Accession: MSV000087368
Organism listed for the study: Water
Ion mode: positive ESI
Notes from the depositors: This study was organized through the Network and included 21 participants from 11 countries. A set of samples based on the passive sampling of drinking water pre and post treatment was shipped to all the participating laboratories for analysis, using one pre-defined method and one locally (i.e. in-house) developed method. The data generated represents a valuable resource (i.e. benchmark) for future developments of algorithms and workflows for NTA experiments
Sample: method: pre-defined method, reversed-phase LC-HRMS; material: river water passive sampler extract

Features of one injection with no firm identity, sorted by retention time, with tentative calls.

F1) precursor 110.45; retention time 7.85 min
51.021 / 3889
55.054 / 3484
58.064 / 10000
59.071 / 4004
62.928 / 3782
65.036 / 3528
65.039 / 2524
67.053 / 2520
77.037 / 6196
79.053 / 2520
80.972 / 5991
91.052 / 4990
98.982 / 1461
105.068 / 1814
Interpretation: Unknown.

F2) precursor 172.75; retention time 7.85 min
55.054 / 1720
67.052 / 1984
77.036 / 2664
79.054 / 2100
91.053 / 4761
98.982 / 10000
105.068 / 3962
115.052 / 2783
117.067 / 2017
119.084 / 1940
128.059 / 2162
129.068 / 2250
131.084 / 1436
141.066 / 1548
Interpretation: Unknown.

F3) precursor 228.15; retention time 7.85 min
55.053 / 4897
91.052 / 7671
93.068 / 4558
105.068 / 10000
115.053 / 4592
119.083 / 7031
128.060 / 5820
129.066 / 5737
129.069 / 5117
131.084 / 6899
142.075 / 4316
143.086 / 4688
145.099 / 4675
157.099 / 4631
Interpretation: Fragments with one fitting formula: 143.086 C11H11+.

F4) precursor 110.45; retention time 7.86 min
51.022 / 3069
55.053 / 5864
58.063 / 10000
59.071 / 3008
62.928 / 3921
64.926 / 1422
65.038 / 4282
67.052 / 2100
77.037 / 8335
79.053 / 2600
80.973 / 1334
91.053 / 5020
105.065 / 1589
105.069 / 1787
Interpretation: Unassigned.

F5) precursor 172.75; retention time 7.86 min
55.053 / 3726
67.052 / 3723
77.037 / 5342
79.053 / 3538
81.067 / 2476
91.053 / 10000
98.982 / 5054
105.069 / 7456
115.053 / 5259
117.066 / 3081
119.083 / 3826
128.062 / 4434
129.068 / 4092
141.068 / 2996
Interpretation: Not annotated.

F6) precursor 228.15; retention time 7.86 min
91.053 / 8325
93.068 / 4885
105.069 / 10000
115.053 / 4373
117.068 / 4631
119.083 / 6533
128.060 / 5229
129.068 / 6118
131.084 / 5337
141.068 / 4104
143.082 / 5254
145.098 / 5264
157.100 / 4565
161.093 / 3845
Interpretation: Unknown.

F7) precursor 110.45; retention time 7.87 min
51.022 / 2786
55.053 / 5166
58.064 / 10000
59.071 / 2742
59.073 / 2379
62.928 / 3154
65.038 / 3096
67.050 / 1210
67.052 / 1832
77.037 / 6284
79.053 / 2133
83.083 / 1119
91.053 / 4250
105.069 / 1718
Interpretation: Unassigned.

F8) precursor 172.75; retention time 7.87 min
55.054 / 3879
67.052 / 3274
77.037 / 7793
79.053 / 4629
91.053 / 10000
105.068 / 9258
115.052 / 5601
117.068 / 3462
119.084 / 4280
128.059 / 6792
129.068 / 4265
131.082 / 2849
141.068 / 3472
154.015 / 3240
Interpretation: Not annotated.

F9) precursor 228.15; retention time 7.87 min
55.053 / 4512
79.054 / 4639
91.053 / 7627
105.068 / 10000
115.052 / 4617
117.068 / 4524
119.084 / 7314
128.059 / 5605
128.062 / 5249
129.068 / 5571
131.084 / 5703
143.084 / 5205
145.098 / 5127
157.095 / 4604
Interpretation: Fragments with one fitting formula: 79.054 C6H7+.

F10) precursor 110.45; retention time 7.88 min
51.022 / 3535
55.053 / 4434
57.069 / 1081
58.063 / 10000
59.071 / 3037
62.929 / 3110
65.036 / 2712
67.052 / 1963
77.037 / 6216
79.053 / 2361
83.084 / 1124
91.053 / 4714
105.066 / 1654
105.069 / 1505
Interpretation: Unassigned.

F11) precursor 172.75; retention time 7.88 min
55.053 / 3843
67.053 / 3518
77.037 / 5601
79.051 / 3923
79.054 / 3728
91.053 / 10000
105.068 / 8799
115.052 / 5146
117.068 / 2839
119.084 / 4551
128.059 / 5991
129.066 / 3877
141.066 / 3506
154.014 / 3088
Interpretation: Not annotated.

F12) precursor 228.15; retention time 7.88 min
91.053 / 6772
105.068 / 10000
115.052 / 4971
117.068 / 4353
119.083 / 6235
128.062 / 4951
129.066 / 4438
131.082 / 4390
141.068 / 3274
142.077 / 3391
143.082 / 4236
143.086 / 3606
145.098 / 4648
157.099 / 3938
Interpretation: Fragments with one fitting formula: 143.086 C11H11+.

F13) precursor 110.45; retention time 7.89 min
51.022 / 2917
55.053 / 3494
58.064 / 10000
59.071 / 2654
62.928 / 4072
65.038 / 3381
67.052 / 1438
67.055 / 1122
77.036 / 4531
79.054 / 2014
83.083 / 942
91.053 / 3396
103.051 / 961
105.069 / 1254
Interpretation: No annotation.

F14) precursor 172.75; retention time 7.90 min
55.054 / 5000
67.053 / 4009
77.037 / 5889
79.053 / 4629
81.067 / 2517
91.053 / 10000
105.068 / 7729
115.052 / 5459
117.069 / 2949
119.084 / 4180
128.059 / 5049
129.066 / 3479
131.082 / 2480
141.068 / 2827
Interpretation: No confident match or formula.

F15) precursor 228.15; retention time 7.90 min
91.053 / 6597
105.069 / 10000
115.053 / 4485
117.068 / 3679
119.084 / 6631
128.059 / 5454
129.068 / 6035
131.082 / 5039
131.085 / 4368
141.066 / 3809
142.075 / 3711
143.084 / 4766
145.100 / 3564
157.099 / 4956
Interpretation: Fragments with one fitting formula: 131.085 C10H11+.
